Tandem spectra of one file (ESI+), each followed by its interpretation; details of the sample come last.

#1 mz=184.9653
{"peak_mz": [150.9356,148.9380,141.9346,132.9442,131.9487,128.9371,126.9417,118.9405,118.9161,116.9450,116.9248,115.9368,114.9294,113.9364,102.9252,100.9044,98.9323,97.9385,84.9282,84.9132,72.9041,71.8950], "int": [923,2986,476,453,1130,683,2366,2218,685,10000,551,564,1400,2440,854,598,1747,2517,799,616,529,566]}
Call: Reads as inorganic or metal-containing ion. Confidence 0.80. RT 9.8 min.

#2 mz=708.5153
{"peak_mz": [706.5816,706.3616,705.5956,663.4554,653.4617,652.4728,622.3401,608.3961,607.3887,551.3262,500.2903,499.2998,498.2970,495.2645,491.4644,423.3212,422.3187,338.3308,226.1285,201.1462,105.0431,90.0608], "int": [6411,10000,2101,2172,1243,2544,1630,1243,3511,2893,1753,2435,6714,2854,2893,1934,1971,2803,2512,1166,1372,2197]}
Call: Precursor loses C2H7N to 663.4554. RT 8.1 min.

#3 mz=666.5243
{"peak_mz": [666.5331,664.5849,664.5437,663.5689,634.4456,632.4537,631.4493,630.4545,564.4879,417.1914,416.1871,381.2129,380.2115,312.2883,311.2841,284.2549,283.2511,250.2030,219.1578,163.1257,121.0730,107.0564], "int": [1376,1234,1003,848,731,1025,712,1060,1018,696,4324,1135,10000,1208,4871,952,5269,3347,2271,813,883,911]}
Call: Unknown. RT 8.5 min.

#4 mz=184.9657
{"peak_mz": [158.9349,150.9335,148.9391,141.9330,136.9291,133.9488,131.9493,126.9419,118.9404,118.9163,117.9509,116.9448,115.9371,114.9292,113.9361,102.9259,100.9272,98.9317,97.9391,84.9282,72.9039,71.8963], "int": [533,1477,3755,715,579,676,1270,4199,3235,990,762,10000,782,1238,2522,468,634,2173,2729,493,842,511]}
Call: Reads as inorganic or metal-containing ion. Confidence 0.80. RT 9.8 min.

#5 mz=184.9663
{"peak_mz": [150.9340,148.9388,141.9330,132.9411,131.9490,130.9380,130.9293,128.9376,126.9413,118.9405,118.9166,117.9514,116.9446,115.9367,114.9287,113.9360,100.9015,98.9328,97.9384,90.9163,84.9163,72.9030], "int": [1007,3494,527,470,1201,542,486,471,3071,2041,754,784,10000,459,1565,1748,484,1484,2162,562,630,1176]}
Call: Reads as inorganic or metal-containing ion. Confidence 0.80. RT 9.9 min.

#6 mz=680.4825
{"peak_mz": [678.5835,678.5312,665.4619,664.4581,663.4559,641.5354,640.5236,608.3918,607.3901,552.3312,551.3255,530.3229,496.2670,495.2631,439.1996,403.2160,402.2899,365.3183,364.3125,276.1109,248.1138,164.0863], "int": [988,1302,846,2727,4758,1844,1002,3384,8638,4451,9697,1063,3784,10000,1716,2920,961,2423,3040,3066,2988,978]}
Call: Best ion formula, uncertain: C42H67NO4P+. RT 8.1 min.

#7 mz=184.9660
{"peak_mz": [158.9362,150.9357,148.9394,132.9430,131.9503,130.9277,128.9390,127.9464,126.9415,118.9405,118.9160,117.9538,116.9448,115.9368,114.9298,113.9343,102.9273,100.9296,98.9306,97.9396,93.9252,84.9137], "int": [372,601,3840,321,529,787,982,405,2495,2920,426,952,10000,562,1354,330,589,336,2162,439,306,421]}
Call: Reads as inorganic or metal-containing ion. Confidence 0.80. RT 9.7 min.

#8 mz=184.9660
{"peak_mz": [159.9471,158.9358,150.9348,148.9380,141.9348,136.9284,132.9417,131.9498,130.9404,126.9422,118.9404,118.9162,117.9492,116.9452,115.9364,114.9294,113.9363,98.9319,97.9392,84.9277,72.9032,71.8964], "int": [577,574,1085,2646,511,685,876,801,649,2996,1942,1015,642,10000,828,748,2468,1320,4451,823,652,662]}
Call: Reads as inorganic or metal-containing ion. Confidence 0.80. RT 9.9 min.

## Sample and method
Species: Moorena bouillonii
Acquired on: impact HD
Shrimp association: shrimp
Setting: Guam
Material: cyanobacterial biomass
Extract: dichloromethane-methanol (2:1)
Latitude and longitude as deposited: 13.44 N, 144.64 E
Data set: Moorena bouillonii extracts
MassIVE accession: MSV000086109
